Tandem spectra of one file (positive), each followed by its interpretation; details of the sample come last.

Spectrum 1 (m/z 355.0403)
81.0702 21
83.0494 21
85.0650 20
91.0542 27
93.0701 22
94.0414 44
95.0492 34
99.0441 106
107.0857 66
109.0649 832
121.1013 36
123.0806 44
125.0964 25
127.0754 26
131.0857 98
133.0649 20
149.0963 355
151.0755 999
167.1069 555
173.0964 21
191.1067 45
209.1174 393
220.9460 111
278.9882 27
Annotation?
Formula candidates: C13H16BrN4O3+, score 0.29; C16H16ClO5S+, score 0.10. Fragments with one fitting formula: 151.0755 C9H11O2+, 131.0857 C10H11+, 109.0649 C7H9O+, 107.0857 C8H11+, 99.0441 C5H7O2+. It comes off at 315 s.

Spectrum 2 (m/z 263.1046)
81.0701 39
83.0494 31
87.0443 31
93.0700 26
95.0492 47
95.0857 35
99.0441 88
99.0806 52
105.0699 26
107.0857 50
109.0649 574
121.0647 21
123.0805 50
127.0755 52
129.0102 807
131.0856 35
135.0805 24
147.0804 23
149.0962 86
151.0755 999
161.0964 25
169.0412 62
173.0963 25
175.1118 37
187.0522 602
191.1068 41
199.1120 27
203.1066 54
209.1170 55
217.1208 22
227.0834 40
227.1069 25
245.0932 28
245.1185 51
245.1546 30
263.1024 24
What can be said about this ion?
Ion formula probably C13H20KO3+. This ion alone may not settle the call. Confidence 0.83. It comes off at 263 s.
Peaks: 95.0492 = C6H7O+ | 99.0441 = C5H7O2+ | 99.0806 = C6H11O+ | 107.0857 = C8H11+ | 109.0649 = C7H9O+ | 127.0755 = C7H11O2+ | 129.0102 = C7H6K+ | 151.0755 = C9H11O2+ | 169.0412 = C10H10K+ loss of C3H10O3 | 187.0522 = C10H12KO+ loss of C3H8O2 | 191.1068 = C12H15O2+ loss of CH5KO | 209.1170 = C12H17O3+ loss of CH3K | 227.0834 = C13H16KO+ loss of 2 H2O | 263.1024 = precursor

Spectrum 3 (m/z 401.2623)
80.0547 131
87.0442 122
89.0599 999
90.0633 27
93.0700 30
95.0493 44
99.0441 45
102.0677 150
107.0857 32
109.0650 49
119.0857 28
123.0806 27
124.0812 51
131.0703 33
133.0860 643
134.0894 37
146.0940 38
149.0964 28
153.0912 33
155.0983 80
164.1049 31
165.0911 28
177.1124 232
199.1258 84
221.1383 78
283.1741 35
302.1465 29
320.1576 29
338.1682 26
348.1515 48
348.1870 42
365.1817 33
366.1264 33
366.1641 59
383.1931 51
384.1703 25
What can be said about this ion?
Fragments with one fitting formula: 89.0599 C4H9O2+, 87.0442 C4H7O2+. Commonly read as 89.0599 (polyethylene glycol unit), though other structures fit. It comes off at 310 s.

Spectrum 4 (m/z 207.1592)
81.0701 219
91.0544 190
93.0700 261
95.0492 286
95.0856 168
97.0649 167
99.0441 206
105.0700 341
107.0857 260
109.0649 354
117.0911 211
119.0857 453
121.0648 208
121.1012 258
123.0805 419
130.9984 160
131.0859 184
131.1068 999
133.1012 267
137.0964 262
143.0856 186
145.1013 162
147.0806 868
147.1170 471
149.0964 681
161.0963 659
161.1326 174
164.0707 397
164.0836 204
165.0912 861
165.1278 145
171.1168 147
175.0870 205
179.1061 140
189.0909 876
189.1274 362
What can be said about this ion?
C10H23O4+; most likely C10H22O4 as [M+H]+. No structure assigned. Some main peaks are unassigned, so the spectrum may be mixed. It comes off at 266 s.

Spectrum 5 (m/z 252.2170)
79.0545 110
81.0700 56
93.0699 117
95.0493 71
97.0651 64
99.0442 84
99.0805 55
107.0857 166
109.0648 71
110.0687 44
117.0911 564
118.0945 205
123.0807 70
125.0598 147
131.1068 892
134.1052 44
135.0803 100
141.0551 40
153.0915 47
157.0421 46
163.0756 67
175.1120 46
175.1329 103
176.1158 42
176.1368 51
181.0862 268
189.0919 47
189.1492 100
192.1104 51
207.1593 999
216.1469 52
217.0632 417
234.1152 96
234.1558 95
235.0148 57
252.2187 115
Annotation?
C12H30NO4+; most likely C12H26O4 as [M+NH4]+. No structure assigned. Confidence 0.79. It comes off at 273 s.
Peaks: 79.0545 = C6H7+ | 81.0700 = C6H9+ | 93.0699 = C7H9+ | 95.0493 = C6H7O+ | 97.0651 = C6H9O+ | 99.0442 = C5H7O2+ | 99.0805 = C6H11O+ | 107.0857 = C8H11+ | 109.0648 = C7H9O+ | 117.0911 = C6H13O2+ | 131.1068 = C7H15O2+ | 175.1329 = C9H19O3+ loss of C3H11NO | 189.1492 = C10H21O3+ loss of C2H9NO | 207.1593 = C10H23O4+ loss of C2H7N | 252.2187 = precursor

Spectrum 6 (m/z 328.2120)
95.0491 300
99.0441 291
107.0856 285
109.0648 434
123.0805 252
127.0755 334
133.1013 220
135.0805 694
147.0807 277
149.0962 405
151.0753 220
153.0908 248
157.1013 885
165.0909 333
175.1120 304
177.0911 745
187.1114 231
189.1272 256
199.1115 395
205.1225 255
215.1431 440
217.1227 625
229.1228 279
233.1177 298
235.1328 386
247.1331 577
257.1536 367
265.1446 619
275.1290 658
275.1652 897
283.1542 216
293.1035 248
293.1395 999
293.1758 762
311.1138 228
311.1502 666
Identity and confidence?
C17H30NO5+; most likely C17H26O5 as [M+NH4]+. No structure assigned. Confidence 0.95. It comes off at 299 s.
Peaks: 95.0491 = C6H7O+ | 99.0441 = C5H7O2+ | 107.0856 = C8H11+ | 109.0648 = C7H9O+ | 127.0755 = C7H11O2+ | 147.0807 = C10H11O+ | 151.0753 = C9H11O2+ | 153.0908 = C9H13O2+ | 157.1013 = C12H13+ | 165.0909 = C10H13O2+ | 175.1120 = C12H15O+ | 177.0911 = C11H13O2+ | 199.1115 = C14H15O+ | 215.1431 = C15H19O+ | 217.1227 = C14H17O2+ | 229.1228 = C15H17O2+ loss of C2H13NO3 | 233.1177 = C14H17O3+ loss of C3H13NO2 | 235.1328 = C14H19O3+ loss of C3H11NO2 | 247.1331 = C15H19O3+ loss of C2H11NO2 | 257.1536 = C17H21O2+ loss of H9NO3 | 265.1446 = C15H21O4+ loss of C2H9NO | 275.1652 = C17H23O3+ loss of 2 H2O + NH3 | 283.1542 = C15H23O5+ loss of C2H7N | 293.1758 = C17H25O4+ loss of H2O + NH3

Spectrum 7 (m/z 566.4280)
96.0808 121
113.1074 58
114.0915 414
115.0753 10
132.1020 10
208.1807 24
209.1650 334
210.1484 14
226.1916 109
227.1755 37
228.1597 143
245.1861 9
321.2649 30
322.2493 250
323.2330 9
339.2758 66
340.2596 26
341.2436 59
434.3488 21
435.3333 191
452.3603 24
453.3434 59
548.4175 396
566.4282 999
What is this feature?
[M+H]+ of C30H55N5O5; best candidate, uncertain: O=C1CCCCCNC(=O)CCCCCNC(=O)CCCCCNC(=O)CCCCCNC(=O)CCCCCN1. Confidence 0.58. It comes off at 289 s.
Ranked candidates for C30H55N5O5 [M+H]+: O=C1CCCCCNC(=O)CCCCCNC(=O)CCCCCNC(=O)CCCCCNC(=O)CCCCCN1, p=0.58 | none of these, p=0.42
Peaks: 96.0808 = C6H10N+ | 113.1074 = C6H13N2+ | 114.0915 = C6H12NO+ | 208.1807 = C12H22N3+ | 209.1650 = C12H21N2O+ | 226.1916 = C12H24N3O+ | 227.1755 = C12H23N2O2+ | 228.1597 = C12H22NO3+ | 321.2649 = C18H33N4O+ | 322.2493 = C18H32N3O2+ | 339.2758 = C18H35N4O2+ | 340.2596 = C18H34N3O3+ | 341.2436 = C18H33N2O4+ | 434.3488 = C24H44N5O2+ | 435.3333 = C24H43N4O3+ | 452.3603 = C24H46N5O3+ | 453.3434 = C24H45N4O4+ | 548.4175 = C30H54N5O4+ loss of H2O | 566.4282 = precursor

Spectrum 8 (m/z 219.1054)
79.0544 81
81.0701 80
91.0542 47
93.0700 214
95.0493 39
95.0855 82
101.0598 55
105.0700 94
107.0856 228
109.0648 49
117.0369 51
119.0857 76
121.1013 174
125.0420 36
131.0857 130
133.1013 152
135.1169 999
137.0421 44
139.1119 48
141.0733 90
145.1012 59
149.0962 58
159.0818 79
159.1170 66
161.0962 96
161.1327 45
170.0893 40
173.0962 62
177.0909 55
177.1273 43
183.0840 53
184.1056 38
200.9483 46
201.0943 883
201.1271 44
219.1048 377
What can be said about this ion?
Ion formula probably C10H19O3S+. Confidence 0.64. It comes off at 270 s.
Peaks: 79.0544 = C6H7+ | 81.0701 = C6H9+ | 91.0542 = C7H7+ | 93.0700 = C7H9+ | 95.0855 = C7H11+ | 101.0598 = C5H9O2+ | 105.0700 = C8H9+ | 107.0856 = C8H11+ | 109.0648 = C7H9O+ | 117.0369 = C5H9OS+ | 119.0857 = C9H11+ | 131.0857 = C10H11+ loss of H8O3S | 135.1169 = C10H15+ loss of H4O3S | 137.0421 = C8H9S+ loss of C2H10O3 | 139.1119 = C9H15O+ loss of CH4O2S | 141.0733 = C8H13S+ loss of C2H6O3 | 183.0840 = C10H15OS+ loss of 2 H2O | 201.0943 = C10H17O2S+ loss of H2O | 219.1048 = precursor

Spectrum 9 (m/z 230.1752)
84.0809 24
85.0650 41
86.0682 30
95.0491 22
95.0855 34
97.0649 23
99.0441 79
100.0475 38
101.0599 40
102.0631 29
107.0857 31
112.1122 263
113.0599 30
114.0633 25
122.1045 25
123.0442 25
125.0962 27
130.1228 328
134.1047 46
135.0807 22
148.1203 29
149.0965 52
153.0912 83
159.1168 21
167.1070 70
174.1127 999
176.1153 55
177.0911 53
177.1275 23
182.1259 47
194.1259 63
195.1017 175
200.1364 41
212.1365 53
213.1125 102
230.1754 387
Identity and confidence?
Likely Icaridin, CCC(C)OC(=O)N1CCCCC1CCO (C12H23NO3, [M+H]+). Likely class: Piperidines. Confidence 0.77. It comes off at 283 s.
Ranked candidates for C12H23NO3 [M+H]+: Icaridin, CCC(C)OC(=O)N1CCCCC1CCO, p=0.77 | none of these, p=0.23
Peaks: 85.0650 = C5H9O+ | 99.0441 = C5H7O2+ | 112.1122 = C7H14N+ | 130.1228 = C7H16NO+ (piece *N1CCCCC1CCO) | 153.0912 = C9H13O2+ loss of C3H11NO | 167.1070 = C10H15O2+ loss of C2H9NO | 174.1127 = C8H16NO3+ (piece *OC(=O)N1CCCCC1CCO) | 230.1754 = precursor

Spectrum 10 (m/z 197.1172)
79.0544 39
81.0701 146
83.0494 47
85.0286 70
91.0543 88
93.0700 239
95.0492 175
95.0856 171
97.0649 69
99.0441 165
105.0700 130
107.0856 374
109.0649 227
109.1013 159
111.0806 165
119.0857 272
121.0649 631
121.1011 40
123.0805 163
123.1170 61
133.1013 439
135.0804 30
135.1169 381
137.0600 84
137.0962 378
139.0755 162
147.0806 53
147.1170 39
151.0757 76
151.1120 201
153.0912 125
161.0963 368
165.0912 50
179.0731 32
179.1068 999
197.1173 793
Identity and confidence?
Likely Loliolide, CC1(C)CC(O)CC2(C)OC(=O)C=C12 or a close isomer (C11H16O3, [M+H]+). Likely class: Benzofurans. Confidence 0.78. It comes off at 304 s.
Ranked candidates for C11H16O3 [M+H]+: Loliolide, CC1(C)CC(O)CC2(C)OC(=O)C=C12, p=0.41 | none of these, p=0.59
Peaks: 81.0701 = C6H9+ | 83.0494 = C5H7O+ | 85.0286 = C4H5O2+ | 91.0543 = C7H7+ | 93.0700 = C7H9+ | 95.0492 = C6H7O+ | 95.0856 = C7H11+ | 97.0649 = C6H9O+ | 99.0441 = C5H7O2+ loss of C6H10O | 105.0700 = C8H9+ loss of C3H8O3 | 107.0856 = C8H11+ loss of C3H6O3 | 109.0649 = C7H9O+ loss of C4H8O2 | 109.1013 = C8H13+ loss of C3H4O3 | 111.0806 = C7H11O+ loss of C4H6O2 | 119.0857 = C9H11+ loss of C2H6O3 | 121.0649 = C8H9O+ loss of C3H8O2 | 123.1170 = C9H15+ loss of C2H2O3 | 135.1169 = C10H15+ loss of CH2O3 | 137.0600 = C8H9O2+ loss of C3H8O | 137.0962 = C9H13O+ loss of C2H4O2 | 139.0755 = C8H11O2+ loss of C3H6O | 147.0806 = C10H11O+ loss of CH6O2 | 151.0757 = C9H11O2+ loss of C2H6O | 151.1120 = C10H15O+ loss of CH2O2 | 153.0912 = C9H13O2+ loss of C2H4O | 161.0963 = C11H13O+ loss of 2 H2O | 165.0912 = C10H13O2+ loss of CH4O | 179.1068 = C11H15O2+ loss of H2O | 197.1173 = precursor

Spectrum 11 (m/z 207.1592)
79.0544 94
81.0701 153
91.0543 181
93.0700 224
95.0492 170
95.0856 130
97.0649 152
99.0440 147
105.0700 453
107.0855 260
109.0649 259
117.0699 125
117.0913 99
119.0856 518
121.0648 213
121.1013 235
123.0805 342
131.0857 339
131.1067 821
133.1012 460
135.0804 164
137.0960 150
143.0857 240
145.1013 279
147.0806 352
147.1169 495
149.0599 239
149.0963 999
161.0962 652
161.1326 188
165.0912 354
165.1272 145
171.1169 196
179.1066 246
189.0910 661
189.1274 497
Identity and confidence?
C10H23O4+; most likely C10H22O4 as [M+H]+. No structure assigned. Some main peaks are unassigned, so the spectrum may be mixed. It comes off at 290 s.

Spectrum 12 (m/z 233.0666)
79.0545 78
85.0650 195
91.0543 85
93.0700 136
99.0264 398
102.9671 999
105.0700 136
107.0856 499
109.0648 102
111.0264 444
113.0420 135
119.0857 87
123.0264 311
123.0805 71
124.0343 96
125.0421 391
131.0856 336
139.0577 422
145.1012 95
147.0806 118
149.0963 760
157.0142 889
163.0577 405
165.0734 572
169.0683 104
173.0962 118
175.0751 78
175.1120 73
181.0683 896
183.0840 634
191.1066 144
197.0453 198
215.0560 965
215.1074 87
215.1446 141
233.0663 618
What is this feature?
Ion formula probably C10H17O2S2+. Confidence 0.75. It comes off at 305 s.
Peaks: 79.0545 = C6H7+ | 85.0650 = C5H9O+ | 91.0543 = C7H7+ | 93.0700 = C7H9+ | 99.0264 = C5H7S+ | 102.9671 = C3H3S2+ | 105.0700 = C8H9+ | 107.0856 = C8H11+ | 109.0648 = C7H9O+ | 111.0264 = C6H7S+ | 113.0420 = C6H9S+ | 119.0857 = C9H11+ | 123.0264 = C7H7S+ | 125.0421 = C7H9S+ | 131.0856 = C10H11+ | 139.0577 = C8H11S+ loss of C2H6O2S | 147.0806 = C10H11O+ loss of H6OS2 | 157.0142 = C7H9S2+ loss of C3H8O2 | 163.0577 = C10H11S+ loss of H6O2S | 165.0734 = C10H13S+ loss of H4O2S | 169.0683 = C9H13OS+ loss of CH4OS | 181.0683 = C10H13OS+ loss of H4OS | 183.0840 = C10H15OS+ loss of H2OS | 197.0453 = C10H13S2+ loss of 2 H2O | 215.0560 = C10H15OS2+ loss of H2O | 233.0663 = precursor

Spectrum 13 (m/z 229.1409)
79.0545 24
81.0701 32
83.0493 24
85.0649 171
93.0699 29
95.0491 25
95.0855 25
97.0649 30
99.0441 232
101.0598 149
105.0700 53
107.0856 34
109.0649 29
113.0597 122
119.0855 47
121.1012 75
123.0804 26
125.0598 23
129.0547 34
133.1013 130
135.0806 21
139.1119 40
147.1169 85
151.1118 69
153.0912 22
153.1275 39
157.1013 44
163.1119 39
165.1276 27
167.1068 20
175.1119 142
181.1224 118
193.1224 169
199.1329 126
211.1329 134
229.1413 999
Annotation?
C10H22NaO4+; most likely C10H22O4 as [M+Na]+. No structure assigned. This ion alone may not settle the call. Confidence 0.87. It comes off at 281 s.
Peaks: 79.0545 = C6H7+ | 81.0701 = C6H9+ | 83.0493 = C5H7O+ | 85.0649 = C5H9O+ | 93.0699 = C7H9+ | 95.0491 = C6H7O+ | 95.0855 = C7H11+ | 97.0649 = C6H9O+ | 99.0441 = C5H7O2+ | 101.0598 = C5H9O2+ | 105.0700 = C8H9+ | 107.0856 = C8H11+ | 109.0649 = C7H9O+ | 113.0597 = C6H9O2+ | 119.0855 = C9H11+ | 139.1119 = C9H15O+ loss of CH7NaO3 | 151.1118 = C10H15O+ loss of H7NaO3 | 153.1275 = C10H17O+ loss of H5NaO3 | 229.1413 = precursor

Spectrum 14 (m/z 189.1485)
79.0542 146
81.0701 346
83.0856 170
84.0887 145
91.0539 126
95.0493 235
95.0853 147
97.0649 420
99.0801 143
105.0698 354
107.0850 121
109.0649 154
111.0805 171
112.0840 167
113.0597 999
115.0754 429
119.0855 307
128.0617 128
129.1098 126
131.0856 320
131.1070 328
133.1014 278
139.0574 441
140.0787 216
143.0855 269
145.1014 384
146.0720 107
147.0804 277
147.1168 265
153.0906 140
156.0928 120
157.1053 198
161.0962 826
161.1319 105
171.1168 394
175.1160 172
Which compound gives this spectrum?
C10H21O3+; most likely C10H20O3 as [M+H]+. No structure assigned. It comes off at 276 s.

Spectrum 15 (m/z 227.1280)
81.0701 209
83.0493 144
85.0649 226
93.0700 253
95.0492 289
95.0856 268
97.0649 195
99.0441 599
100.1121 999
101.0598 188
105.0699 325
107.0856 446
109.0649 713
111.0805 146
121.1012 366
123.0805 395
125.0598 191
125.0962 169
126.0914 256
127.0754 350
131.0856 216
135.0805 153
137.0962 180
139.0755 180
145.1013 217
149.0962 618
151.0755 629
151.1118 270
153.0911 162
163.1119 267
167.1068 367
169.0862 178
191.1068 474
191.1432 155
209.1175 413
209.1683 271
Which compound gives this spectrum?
The ion is C12H19O4+. Confidence 1.00. It comes off at 267 s.
Peaks: 81.0701 = C6H9+ | 83.0493 = C5H7O+ | 85.0649 = C5H9O+ | 93.0700 = C7H9+ | 95.0492 = C6H7O+ | 95.0856 = C7H11+ | 97.0649 = C6H9O+ | 99.0441 = C5H7O2+ | 101.0598 = C5H9O2+ | 105.0699 = C8H9+ | 107.0856 = C8H11+ | 109.0649 = C7H9O+ | 111.0805 = C7H11O+ | 125.0598 = C7H9O2+ | 125.0962 = C8H13O+ | 127.0754 = C7H11O2+ | 131.0856 = C10H11+ loss of C2H8O4 | 137.0962 = C9H13O+ loss of C3H6O3 | 139.0755 = C8H11O2+ loss of C4H8O2 | 145.1013 = C11H13+ loss of CH6O4 | 151.0755 = C9H11O2+ loss of C3H8O2 | 151.1118 = C10H15O+ loss of C2H4O3 | 153.0911 = C9H13O2+ loss of C3H6O2 | 163.1119 = C11H15O+ loss of CH2O2 + H2O | 167.1068 = C10H15O2+ loss of C2H4O2 | 169.0862 = C9H13O3+ loss of C3H6O | 191.1068 = C12H15O2+ loss of 2 H2O | 209.1175 = C12H17O3+ loss of H2O

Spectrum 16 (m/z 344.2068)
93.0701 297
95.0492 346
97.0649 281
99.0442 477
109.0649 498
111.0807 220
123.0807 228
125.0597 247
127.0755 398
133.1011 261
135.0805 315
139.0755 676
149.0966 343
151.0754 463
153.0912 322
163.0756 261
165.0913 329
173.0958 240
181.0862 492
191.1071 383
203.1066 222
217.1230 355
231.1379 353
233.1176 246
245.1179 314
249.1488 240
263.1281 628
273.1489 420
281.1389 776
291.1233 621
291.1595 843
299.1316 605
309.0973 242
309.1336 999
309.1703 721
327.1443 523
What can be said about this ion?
C17H30NO6+; most likely C17H26O6 as [M+NH4]+. No structure assigned. Confidence 0.87. It comes off at 270 s.
Peaks: 93.0701 = C7H9+ | 95.0492 = C6H7O+ | 97.0649 = C6H9O+ | 99.0442 = C5H7O2+ | 109.0649 = C7H9O+ | 111.0807 = C7H11O+ | 125.0597 = C7H9O2+ | 127.0755 = C7H11O2+ | 139.0755 = C8H11O2+ | 151.0754 = C9H11O2+ | 153.0912 = C9H13O2+ | 163.0756 = C10H11O2+ | 165.0913 = C10H13O2+ | 173.0958 = C12H13O+ | 181.0862 = C10H13O3+ | 217.1230 = C14H17O2+ | 231.1379 = C15H19O2+ | 233.1176 = C14H17O3+ | 245.1179 = C15H17O3+ loss of C2H13NO3 | 249.1488 = C15H21O3+ loss of C2H9NO3 | 263.1281 = C15H19O4+ loss of C2H11NO2 | 273.1489 = C17H21O3+ loss of H9NO3 | 281.1389 = C15H21O5+ loss of C2H9NO | 291.1595 = C17H23O4+ loss of 2 H2O + NH3 | 309.1703 = C17H25O5+ loss of H2O + NH3

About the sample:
Source given for the study: environmental samples
Acquired on: Q Exactive
Study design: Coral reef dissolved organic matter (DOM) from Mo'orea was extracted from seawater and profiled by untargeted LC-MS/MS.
Method: Q Exactive LC-MS/MS, PPL extract
Material: seawater DOM (PPL extract)
Setting: coral reef, Mo'orea
Data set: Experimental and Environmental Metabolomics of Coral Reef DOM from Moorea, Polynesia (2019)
